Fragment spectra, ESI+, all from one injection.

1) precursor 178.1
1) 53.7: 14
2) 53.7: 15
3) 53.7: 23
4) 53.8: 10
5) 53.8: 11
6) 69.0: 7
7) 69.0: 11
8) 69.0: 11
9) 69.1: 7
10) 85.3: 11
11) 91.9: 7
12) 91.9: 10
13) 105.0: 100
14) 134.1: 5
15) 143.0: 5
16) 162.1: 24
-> Best ion formula, uncertain: C7H16NO2S+. A better scan would help confirm this. Retention 2.4 min.

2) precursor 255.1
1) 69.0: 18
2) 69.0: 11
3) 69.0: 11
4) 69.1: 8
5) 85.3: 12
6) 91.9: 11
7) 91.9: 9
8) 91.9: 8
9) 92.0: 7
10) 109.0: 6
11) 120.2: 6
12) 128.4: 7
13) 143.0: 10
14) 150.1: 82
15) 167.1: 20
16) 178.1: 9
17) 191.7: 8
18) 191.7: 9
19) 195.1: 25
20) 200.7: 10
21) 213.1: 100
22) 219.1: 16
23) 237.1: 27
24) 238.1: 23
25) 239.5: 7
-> Ion C12H19N2O4+, likely [M+H]+ of C12H18N2O4; structure open. Likely class: Carboxylic acids and derivatives. A better scan would help confirm this. Estimated probability 0.84. Retention 3.0 min.
Candidates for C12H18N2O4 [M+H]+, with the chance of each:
- 2-acetamido-6-(5-oxo-2H-pyrrol-1-yl)hexanoic acid, CC(=O)NC(CCCCN1CC=CC1=O)C(=O)O (0.09)
- CC#CC(=O)NCCCCC(NC(C)=O)C(=O)O (in silico) (0.05)
- not listed (0.86)

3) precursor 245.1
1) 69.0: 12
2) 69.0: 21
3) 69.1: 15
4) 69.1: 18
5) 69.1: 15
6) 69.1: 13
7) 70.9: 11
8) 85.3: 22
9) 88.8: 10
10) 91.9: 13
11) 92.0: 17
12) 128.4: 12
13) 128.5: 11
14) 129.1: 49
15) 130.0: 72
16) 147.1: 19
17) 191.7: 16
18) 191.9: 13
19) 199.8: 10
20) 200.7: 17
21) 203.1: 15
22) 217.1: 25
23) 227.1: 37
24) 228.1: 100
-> Composition C11H21N2O4+; not identified further. A better scan would help confirm this. Retention 5.4 min.

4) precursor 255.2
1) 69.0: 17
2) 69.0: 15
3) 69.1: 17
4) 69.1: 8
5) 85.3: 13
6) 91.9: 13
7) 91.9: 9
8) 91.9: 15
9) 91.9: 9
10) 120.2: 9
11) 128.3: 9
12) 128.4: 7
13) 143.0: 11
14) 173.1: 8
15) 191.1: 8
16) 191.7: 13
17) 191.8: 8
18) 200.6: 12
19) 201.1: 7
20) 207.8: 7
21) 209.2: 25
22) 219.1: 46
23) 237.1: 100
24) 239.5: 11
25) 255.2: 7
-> Best ion formula, uncertain: C14H23O4+. This ion alone may not settle the call. Estimated probability 0.78. Retention 6.3 min.

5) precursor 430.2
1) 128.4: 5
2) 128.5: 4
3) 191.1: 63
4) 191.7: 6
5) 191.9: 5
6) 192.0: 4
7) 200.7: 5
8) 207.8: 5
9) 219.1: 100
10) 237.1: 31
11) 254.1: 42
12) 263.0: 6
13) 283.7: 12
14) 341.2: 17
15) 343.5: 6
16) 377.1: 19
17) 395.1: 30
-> Composition C19H28NO10+; not identified further. A better scan would help confirm this. Estimated probability 0.96. Retention 6.5 min.

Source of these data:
Instrument: LTQ Orbitrap
Run details: run type: pooled QC; method: positive ionization, DDA, LTQ Orbitrap
Dataset: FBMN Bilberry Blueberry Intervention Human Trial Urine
